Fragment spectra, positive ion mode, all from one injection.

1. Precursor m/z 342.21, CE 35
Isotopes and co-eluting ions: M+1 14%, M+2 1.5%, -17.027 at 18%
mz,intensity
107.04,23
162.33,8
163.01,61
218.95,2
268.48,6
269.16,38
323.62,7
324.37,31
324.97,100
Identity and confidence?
Ion formula probably C14H32NO8+. The call may need more than this one scan. It comes off at 19.9 min.

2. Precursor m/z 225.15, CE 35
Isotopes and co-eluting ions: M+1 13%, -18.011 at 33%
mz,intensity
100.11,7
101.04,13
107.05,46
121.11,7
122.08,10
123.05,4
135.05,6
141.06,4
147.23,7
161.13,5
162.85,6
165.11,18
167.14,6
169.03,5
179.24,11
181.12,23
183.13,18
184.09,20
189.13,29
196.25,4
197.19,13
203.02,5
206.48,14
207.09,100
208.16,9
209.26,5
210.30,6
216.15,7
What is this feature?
Ion formula probably C13H21O3+. The call may need more than this one scan. It comes off at 19.7 min.

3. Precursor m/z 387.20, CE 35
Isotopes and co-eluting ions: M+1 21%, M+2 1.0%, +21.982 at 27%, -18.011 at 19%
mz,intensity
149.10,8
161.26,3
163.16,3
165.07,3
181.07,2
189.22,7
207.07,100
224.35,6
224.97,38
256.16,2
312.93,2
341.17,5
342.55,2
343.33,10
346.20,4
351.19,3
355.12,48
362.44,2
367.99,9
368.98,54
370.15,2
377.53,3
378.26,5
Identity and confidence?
Ion formula probably C19H31O8+. The call may need more than this one scan. It comes off at 20.0 min.

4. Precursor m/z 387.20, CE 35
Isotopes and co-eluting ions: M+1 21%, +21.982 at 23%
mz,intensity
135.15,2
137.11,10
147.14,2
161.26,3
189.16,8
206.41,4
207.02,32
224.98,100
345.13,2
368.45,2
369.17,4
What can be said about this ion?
Ion formula probably C19H31O8+. The call may need more than this one scan. It comes off at 19.8 min.

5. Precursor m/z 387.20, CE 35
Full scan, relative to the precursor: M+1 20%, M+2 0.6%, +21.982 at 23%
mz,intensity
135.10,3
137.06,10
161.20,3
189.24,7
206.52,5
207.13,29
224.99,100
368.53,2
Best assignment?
Ion formula probably C19H31O8+. The call may need more than this one scan. It comes off at 19.7 min.

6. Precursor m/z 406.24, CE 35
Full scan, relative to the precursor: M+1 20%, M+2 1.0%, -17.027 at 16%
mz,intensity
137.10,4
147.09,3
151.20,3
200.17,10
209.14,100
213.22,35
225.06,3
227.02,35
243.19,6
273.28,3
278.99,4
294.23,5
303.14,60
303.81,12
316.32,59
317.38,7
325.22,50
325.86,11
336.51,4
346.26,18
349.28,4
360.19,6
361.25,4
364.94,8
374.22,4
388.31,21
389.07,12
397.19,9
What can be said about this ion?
Ion formula probably C19H36NO8+. The call may need more than this one scan. It comes off at 19.7 min.

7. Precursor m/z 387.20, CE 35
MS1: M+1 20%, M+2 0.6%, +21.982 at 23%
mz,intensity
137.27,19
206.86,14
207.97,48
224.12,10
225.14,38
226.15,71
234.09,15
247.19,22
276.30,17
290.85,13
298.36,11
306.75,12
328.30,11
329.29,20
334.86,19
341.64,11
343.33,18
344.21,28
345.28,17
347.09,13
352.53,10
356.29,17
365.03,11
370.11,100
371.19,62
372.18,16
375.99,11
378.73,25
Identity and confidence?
Ion formula probably C19H31O8+. The call may need more than this one scan. It comes off at 19.8 min.

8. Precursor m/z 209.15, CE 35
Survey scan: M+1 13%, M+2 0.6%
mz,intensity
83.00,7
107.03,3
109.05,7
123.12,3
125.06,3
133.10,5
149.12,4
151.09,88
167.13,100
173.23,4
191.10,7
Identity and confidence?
Ion formula probably C13H21O2+. The call may need more than this one scan. It comes off at 19.7 min.

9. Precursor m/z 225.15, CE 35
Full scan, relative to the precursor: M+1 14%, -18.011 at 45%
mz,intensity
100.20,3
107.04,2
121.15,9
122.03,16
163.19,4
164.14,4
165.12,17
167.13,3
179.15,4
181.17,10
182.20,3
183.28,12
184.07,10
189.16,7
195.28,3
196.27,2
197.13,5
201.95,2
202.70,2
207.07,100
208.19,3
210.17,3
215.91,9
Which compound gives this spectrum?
Ion formula probably C13H21O3+. The call may need more than this one scan. It comes off at 19.8 min.

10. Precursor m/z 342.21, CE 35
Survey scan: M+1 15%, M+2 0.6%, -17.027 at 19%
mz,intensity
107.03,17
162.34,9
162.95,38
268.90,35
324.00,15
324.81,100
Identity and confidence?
Ion formula probably C14H32NO8+. The call may need more than this one scan. It comes off at 20.0 min.

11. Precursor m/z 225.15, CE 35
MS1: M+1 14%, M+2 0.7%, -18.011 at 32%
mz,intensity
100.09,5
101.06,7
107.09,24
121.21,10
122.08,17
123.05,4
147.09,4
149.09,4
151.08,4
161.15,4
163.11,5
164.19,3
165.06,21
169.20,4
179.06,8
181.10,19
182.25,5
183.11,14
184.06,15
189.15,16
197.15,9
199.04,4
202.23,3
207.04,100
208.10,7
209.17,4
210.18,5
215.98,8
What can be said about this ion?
Ion formula probably C13H21O3+. The call may need more than this one scan. It comes off at 19.8 min.

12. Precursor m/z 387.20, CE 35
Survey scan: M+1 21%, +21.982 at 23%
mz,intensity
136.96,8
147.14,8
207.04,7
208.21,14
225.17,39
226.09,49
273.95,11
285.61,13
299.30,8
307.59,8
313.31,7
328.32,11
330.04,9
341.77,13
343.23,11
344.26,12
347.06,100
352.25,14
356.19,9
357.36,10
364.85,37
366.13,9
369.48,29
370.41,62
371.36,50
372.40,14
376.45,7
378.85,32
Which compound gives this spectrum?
Ion formula probably C19H31O8+. The call may need more than this one scan. It comes off at 19.8 min.

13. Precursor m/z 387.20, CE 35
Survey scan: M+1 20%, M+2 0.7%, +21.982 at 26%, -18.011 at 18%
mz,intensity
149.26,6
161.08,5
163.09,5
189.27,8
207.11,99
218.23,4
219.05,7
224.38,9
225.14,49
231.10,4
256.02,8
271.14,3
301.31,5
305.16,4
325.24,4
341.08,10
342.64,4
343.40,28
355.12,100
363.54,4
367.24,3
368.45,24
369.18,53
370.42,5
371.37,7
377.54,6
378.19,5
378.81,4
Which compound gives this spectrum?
Ion formula probably C19H31O8+. The call may need more than this one scan. It comes off at 20.0 min.

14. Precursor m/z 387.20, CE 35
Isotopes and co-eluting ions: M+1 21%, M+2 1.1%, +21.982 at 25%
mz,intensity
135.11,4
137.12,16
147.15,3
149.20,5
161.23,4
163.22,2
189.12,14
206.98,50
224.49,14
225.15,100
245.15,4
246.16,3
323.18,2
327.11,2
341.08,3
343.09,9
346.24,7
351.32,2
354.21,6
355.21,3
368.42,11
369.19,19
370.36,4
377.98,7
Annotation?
Ion formula probably C19H31O8+. The call may need more than this one scan. It comes off at 19.8 min.

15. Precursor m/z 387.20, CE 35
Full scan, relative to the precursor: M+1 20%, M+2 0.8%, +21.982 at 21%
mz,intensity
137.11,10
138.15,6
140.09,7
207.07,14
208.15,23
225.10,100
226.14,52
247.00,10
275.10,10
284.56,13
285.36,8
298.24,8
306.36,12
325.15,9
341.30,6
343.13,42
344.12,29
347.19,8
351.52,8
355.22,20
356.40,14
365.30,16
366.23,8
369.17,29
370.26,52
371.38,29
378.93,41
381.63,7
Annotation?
Ion formula probably C19H31O8+. The call may need more than this one scan. It comes off at 19.7 min.

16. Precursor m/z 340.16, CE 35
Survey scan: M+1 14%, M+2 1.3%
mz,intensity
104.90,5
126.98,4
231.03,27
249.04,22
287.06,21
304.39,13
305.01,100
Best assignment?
Ion formula probably C13H26NO9+. The call may need more than this one scan. It comes off at 19.7 min.

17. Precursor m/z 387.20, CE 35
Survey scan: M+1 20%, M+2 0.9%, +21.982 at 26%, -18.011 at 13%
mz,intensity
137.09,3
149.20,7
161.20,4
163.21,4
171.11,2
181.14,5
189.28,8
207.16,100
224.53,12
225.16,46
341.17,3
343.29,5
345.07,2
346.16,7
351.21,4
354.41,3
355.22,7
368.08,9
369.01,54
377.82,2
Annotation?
Ion formula probably C19H31O8+. The call may need more than this one scan. It comes off at 19.9 min.

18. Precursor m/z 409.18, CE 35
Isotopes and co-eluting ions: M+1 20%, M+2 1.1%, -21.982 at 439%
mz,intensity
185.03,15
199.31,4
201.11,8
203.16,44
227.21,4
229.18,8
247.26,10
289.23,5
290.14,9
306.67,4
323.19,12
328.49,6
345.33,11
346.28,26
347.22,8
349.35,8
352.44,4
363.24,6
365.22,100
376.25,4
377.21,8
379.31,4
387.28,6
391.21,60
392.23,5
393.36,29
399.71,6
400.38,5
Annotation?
Ion formula probably C21H29O8+. The call may need more than this one scan. It comes off at 19.8 min.

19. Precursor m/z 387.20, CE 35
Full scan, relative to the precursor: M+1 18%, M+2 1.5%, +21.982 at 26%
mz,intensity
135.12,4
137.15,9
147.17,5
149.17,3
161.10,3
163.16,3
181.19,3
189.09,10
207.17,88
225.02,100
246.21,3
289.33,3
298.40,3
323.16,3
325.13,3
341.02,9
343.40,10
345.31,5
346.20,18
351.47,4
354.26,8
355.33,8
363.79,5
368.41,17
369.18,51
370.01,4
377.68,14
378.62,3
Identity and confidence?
Ion formula probably C19H31O8+. The call may need more than this one scan. It comes off at 19.9 min.

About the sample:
Listed for the study as a whole: Medicago truncatula, blank sample
Instrument: LTQ-Orbitrap XL (Thermo Fisher Scientific)
Sample metadata: cultivar: Jemalong A17; treatment: 34S-labeled; tissue: shoot; organism: Medicago truncatula
Dataset: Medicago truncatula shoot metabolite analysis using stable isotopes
